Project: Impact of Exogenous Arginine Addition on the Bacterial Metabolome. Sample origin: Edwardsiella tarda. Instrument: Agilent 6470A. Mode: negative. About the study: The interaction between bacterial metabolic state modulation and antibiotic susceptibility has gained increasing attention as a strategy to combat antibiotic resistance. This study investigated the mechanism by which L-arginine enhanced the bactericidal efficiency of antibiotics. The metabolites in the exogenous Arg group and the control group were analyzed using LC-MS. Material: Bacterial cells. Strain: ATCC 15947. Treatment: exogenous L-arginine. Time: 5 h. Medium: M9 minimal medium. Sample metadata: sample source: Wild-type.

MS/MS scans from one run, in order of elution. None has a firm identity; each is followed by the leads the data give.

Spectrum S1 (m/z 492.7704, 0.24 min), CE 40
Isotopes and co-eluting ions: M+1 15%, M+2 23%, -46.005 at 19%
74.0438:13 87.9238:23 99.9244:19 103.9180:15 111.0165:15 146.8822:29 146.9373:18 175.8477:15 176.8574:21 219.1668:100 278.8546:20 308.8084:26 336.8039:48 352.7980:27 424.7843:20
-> Likely inorganic or metal-containing ion. Confidence 0.65.

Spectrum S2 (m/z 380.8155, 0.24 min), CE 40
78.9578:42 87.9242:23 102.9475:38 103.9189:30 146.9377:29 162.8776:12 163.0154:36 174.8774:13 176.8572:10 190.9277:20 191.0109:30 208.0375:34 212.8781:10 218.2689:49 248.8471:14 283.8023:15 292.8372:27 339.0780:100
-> Likely inorganic or metal-containing ion. Confidence 0.80. The spectrum may be mixed.

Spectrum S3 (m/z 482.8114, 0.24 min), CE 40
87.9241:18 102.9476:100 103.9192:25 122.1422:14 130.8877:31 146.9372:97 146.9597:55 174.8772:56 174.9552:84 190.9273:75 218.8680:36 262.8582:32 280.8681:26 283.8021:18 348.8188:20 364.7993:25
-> Likely inorganic or metal-containing ion. Confidence 0.80. The spectrum may be mixed.

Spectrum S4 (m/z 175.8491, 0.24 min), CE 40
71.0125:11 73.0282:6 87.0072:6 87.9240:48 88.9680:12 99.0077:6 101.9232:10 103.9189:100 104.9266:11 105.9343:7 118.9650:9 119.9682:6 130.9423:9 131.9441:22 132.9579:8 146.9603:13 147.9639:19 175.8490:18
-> Likely inorganic or metal-containing ion. Confidence 0.80. The spectrum may be mixed.

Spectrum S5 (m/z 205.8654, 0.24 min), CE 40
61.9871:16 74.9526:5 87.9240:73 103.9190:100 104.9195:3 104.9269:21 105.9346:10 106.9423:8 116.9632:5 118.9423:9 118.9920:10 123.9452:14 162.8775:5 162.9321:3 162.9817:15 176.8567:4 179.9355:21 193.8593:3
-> Likely inorganic or metal-containing ion. Confidence 0.80.

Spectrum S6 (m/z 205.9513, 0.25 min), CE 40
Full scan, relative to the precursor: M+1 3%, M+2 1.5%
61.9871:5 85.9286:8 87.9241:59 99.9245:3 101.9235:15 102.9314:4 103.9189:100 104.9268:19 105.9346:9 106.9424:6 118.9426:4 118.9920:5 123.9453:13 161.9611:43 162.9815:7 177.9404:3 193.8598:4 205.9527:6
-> Likely inorganic or metal-containing ion. Confidence 0.80.

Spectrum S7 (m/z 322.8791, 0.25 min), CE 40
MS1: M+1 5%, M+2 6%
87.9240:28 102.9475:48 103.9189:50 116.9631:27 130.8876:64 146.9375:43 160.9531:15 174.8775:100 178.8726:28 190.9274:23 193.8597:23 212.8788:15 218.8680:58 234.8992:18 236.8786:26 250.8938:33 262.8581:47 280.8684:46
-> Likely inorganic or metal-containing ion. Confidence 0.80.

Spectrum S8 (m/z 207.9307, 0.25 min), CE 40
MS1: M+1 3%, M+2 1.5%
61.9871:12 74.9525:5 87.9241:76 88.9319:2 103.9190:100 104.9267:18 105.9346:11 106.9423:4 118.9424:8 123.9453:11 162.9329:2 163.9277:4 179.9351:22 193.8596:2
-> Likely inorganic or metal-containing ion. Confidence 0.80.

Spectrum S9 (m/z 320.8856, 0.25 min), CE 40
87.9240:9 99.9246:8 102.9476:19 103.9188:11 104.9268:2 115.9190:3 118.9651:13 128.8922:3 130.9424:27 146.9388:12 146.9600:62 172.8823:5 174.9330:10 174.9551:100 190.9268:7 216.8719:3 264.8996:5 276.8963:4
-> Likely inorganic or metal-containing ion. Confidence 0.80.

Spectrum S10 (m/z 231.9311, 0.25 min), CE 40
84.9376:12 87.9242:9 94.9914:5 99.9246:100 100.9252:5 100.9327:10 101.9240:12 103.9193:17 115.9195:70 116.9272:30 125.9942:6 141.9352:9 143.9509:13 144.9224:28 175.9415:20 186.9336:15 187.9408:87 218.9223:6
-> Likely inorganic or metal-containing ion. Confidence 0.80.

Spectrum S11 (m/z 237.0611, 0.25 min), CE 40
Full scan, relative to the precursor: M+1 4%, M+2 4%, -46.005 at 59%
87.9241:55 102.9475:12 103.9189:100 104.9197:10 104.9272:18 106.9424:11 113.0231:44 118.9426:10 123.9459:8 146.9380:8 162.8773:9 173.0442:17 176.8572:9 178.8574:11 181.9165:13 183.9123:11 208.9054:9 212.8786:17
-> Tentative composition C8H13O8-. Much of the strong signal is not assigned to this ion.

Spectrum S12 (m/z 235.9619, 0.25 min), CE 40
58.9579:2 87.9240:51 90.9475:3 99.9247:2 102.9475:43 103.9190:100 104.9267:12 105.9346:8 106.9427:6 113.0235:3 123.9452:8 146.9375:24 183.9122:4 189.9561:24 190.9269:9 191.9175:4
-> Likely inorganic or metal-containing ion. Confidence 0.80. The spectrum may be mixed.

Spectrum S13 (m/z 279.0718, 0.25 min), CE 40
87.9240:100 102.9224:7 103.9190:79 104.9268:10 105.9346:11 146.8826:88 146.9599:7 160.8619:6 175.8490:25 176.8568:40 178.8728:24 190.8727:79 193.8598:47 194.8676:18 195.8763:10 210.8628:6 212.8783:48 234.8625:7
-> Likely inorganic or metal-containing ion. Confidence 0.80. The spectrum may be mixed.

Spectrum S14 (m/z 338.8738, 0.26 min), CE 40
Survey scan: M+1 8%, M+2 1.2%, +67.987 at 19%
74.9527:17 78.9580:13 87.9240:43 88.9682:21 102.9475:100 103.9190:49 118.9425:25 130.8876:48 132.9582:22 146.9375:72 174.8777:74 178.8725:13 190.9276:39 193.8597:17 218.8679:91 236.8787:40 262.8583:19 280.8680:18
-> Likely inorganic or metal-containing ion. Confidence 0.80.

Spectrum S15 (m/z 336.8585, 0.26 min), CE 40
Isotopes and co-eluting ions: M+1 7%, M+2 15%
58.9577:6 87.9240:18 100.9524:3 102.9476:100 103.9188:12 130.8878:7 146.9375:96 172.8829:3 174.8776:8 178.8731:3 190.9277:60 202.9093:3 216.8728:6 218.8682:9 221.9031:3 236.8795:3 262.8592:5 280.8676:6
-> Likely inorganic or metal-containing ion. Confidence 0.80.

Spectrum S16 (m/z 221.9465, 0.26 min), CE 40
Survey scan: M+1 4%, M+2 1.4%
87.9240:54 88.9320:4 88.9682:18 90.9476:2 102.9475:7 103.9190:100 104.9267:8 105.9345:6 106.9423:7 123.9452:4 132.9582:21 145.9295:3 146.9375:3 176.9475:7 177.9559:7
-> Likely inorganic or metal-containing ion. Confidence 0.80.

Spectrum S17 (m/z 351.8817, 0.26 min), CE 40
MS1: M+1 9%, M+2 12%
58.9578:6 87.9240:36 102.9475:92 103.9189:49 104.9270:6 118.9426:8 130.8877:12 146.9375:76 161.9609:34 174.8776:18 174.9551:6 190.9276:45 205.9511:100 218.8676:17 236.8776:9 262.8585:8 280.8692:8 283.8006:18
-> Likely inorganic or metal-containing ion. Confidence 0.80.

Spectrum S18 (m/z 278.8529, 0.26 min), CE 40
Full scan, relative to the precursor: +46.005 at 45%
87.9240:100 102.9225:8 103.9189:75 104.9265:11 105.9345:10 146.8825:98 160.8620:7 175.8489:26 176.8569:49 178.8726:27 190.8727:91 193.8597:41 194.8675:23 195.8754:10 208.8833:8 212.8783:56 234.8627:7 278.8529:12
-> Likely inorganic or metal-containing ion. Confidence 0.80.

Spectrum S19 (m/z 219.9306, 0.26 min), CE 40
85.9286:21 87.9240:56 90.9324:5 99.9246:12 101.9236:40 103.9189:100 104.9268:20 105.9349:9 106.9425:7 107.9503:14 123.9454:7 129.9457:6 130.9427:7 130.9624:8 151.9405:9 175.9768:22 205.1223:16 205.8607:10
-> Likely inorganic or metal-containing ion. Confidence 0.80. The spectrum may be mixed.

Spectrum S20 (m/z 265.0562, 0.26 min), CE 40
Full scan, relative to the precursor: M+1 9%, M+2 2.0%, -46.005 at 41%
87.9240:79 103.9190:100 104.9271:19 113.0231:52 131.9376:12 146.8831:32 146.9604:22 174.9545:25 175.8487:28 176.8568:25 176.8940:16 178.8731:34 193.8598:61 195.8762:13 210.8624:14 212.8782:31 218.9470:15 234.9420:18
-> Likely inorganic or metal-containing ion. Confidence 0.80.

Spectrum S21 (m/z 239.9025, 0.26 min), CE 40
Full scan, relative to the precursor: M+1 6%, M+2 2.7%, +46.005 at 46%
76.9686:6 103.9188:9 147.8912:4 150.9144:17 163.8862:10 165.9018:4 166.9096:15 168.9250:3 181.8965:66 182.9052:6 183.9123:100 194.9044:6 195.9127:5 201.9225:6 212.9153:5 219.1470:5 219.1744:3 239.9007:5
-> Likely inorganic or metal-containing ion. Confidence 0.80.

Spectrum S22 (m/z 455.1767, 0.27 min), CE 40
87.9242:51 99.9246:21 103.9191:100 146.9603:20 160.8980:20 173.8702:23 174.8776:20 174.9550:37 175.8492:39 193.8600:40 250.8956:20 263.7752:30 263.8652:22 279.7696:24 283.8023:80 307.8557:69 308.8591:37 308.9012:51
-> Tentative composition C18H31O13-. Much of the strong signal is not assigned to this ion. The spectrum may be mixed.

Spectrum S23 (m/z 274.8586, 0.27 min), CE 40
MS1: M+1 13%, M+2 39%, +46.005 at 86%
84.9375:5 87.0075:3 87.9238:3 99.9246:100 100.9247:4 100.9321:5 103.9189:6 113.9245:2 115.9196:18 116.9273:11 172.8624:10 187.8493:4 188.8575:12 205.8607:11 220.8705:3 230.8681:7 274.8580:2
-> Likely inorganic or metal-containing ion. Confidence 0.80.

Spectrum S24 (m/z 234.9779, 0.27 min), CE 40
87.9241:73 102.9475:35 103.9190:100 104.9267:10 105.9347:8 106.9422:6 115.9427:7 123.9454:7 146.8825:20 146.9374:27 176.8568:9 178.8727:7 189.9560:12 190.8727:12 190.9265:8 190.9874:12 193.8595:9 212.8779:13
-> Likely inorganic or metal-containing ion. Confidence 0.80. The spectrum may be mixed.

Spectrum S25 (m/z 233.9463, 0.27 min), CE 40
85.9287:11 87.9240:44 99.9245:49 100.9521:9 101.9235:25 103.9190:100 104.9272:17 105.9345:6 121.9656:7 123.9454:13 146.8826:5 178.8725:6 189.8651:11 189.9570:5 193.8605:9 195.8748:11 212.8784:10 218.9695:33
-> Likely inorganic or metal-containing ion. Confidence 0.80. The spectrum may be mixed.
